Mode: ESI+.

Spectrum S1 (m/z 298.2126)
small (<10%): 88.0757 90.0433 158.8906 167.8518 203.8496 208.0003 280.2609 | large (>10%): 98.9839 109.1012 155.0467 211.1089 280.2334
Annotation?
Fragment formulas: 155.0467 C4H12O4P+, 98.9839 H4O4P+. Ion C13H33NO4P+, likely [M+NH4]+ of C13H29O4P; structure open. Class: Organic phosphoric acids and derivatives. Confidence 0.75. Retention 10.2 min.

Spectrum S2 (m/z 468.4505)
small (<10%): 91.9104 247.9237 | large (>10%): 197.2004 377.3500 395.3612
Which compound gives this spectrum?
Formula candidates: C28H58N3O2+ (64% of fragment height). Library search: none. Retention 10.0 min.

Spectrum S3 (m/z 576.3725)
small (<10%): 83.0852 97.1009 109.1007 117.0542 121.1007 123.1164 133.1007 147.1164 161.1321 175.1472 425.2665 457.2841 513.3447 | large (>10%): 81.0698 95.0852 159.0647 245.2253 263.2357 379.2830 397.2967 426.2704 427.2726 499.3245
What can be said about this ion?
Main product ions: 379.2830 C23H39O4+, 159.0647 C7H11O4+. Tentatively 2,3-diacetyloxypropyl 9,10-diacetyloxyoctadecanoate, CCCCCCCCC(OC(C)=O)C(CCCCCCCC(=O)OCC(COC(C)=O)OC(C)=O)OC(C)=O or a related isomer (C29H50O10, [M+NH4]+). Confidence 0.50. Retention 11.1 min.
Candidates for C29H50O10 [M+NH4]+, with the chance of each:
  2,3-diacetyloxypropyl 9,10-diacetyloxyoctadecanoate, CCCCCCCCC(OC(C)=O)C(CCCCCCCC(=O)OCC(COC(C)=O)OC(C)=O)OC(C)=O (11%)
  1,3-diacetyloxypropan-2-yl 9,10-diacetyloxyoctadecanoate, CCCCCCCCC(OC(C)=O)C(CCCCCCCC(=O)OC(COC(C)=O)COC(C)=O)OC(C)=O (3%)
  none of these (86%)

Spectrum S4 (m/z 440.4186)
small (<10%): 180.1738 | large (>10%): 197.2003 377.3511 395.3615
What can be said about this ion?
Losses from the precursor: C2H7N to 395.3615. Formula candidates: C26H54N3O2+ (100% of fragment height). If right, neutral C26H53N3O2, [M+H]+. Assuming C26H54N3O2+: fragments: 395.3615 C24H47N2O2+, 377.3511 C24H45N2O+, 197.2003 C12H25N2+. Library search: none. Retention 10.0 min.

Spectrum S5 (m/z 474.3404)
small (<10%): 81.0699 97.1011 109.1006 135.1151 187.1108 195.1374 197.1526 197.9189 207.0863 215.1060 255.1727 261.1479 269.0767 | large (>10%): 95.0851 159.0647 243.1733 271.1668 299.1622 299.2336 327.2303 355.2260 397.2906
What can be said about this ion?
Small ions: 159.0647 C7H11O4+, 95.0851 C7H11+, 81.0699 C6H9+. No confident formula. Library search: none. Retention 11.1 min.

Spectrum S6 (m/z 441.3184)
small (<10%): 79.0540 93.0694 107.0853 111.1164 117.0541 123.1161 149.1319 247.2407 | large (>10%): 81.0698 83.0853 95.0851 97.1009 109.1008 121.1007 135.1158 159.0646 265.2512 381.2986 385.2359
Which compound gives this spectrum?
Losses from the precursor: C2H4O2 to 381.2986. Main product ions: 381.2986 C23H41O4+, 159.0646 C7H11O4+. Ion C25H45O6+, likely [M+H]+ of C25H44O6; structure open. Class: Glycerolipids. Confidence 0.95. Retention 11.3 min.

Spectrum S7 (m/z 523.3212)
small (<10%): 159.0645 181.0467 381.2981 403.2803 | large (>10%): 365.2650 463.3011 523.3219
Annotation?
Losses from the precursor: C2H4O2 to 463.3011. Fragments: 463.3011 C25H44NaO6+, 403.2803 C23H40NaO4+, 381.2981 C23H41O4+, 365.2650 C20H38NaO4+, 181.0467 C7H10NaO4+, 159.0645 C7H11O4+. Tentatively 2,3-diacetyloxypropyl 12-acetyloxyoctadecanoate, CCCCCCC(CCCCCCCCCCC(=O)OCC(COC(C)=O)OC(C)=O)OC(C)=O or a related isomer (C27H48O8, [M+Na]+). Confidence 0.51. Retention 11.3 min.
Candidates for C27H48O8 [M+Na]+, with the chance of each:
  2,3-diacetyloxypropyl 12-acetyloxyoctadecanoate, CCCCCCC(CCCCCCCCCCC(=O)OCC(COC(C)=O)OC(C)=O)OC(C)=O (37%)
  1,3-diacetyloxypropan-2-yl 12-acetyloxyoctadecanoate, CCCCCCC(CCCCCCCCCCC(=O)OC(COC(C)=O)COC(C)=O)OC(C)=O (7%)
  CCCCCCCC(CCCCCCCCCC(=O)OCC(COC(C)=O)OC(C)=O)OC(C)=O (6%)
  2,3-diacetyloxypropyl 3-acetyloxyoctadecanoate, CCCCCCCCCCCCCCCC(CC(=O)OCC(COC(C)=O)OC(C)=O)OC(C)=O (3%)
  none of these (47%)

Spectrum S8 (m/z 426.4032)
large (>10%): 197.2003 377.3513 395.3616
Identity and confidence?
Losses from the precursor: CH5N to 395.3616. Formula candidates: C25H52N3O2+ (100% of fragment height). If right, neutral C25H51N3O2, [M+H]+. Assuming C25H52N3O2+: assigned ions: 395.3616 C24H47N2O2+, 377.3513 C24H45N2O+, 197.2003 C12H25N2+. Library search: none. Retention 10.0 min.

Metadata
Source given for the study: environmental samples
MS platform: Q Exactive
Preparation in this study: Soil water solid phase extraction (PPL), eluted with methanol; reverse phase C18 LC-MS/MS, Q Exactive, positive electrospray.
Material: soil dissolved organic matter
Extract: solid phase extraction (PPL), methanol
Setting: Amazon rain-forest soil
Method: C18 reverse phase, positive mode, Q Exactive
Title: Soil DOM
Keywords: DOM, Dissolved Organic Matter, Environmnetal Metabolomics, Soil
